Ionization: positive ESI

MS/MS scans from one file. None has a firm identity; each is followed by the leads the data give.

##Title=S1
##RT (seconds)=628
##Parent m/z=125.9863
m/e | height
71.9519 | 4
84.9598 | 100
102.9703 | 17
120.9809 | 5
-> Reads as calcium adduct ion (CaC3H4NO2+). (p = 0.65)

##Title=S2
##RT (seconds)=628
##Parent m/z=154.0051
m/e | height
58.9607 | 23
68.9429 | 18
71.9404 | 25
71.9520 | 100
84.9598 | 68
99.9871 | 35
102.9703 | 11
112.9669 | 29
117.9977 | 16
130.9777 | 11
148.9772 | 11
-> Reads as inorganic or metal-containing ion. (p = 0.80)

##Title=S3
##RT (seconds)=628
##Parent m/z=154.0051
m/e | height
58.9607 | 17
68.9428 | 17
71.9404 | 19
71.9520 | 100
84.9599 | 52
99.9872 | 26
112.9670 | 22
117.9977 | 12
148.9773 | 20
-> Reads as inorganic or metal-containing ion. (p = 0.80)

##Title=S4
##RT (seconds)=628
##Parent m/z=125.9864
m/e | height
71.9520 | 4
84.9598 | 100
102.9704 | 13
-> Reads as calcium adduct ion (CaC3H4NO2+). (p = 0.65)

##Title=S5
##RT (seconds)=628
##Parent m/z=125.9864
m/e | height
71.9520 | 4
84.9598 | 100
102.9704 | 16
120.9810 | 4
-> Reads as calcium adduct ion (CaC3H4NO2+). (p = 0.65)

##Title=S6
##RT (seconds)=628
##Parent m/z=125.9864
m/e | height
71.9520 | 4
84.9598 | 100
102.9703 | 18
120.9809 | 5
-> Reads as calcium adduct ion (CaC3H4NO2+). (p = 0.65)

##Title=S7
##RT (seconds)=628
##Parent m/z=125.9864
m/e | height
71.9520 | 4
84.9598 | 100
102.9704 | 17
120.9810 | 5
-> Reads as calcium adduct ion (CaC3H4NO2+). (p = 0.65)

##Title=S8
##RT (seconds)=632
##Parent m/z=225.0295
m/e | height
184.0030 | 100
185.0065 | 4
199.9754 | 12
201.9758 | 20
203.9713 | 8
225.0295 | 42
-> Reads as inorganic or metal-containing ion. A better scan would help confirm this. (p = 0.78)

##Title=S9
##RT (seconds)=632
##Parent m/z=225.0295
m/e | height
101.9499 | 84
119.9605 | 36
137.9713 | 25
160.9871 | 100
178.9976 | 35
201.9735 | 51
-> Reads as inorganic or metal-containing ion. (p = 0.80)

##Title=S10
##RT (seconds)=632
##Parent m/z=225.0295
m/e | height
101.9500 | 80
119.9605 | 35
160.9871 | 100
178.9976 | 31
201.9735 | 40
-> Reads as inorganic or metal-containing ion. (p = 0.80)

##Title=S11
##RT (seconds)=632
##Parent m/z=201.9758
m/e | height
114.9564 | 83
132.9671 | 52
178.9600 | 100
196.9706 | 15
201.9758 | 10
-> Reads as inorganic or metal-containing ion. A better scan would help confirm this. (p = 0.78)

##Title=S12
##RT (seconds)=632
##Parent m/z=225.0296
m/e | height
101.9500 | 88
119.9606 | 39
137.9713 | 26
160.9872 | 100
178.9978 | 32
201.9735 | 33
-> Reads as inorganic or metal-containing ion. (p = 0.80)

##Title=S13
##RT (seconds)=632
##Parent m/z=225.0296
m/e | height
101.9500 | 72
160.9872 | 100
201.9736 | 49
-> Reads as inorganic or metal-containing ion. (p = 0.80)

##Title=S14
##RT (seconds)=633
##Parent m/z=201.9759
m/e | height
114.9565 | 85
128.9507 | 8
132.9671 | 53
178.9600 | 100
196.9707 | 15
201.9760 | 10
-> Reads as inorganic or metal-containing ion. A better scan would help confirm this. (p = 0.78)

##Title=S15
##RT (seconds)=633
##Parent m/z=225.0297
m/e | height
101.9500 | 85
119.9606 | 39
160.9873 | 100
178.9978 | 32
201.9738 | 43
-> Reads as inorganic or metal-containing ion. (p = 0.80)
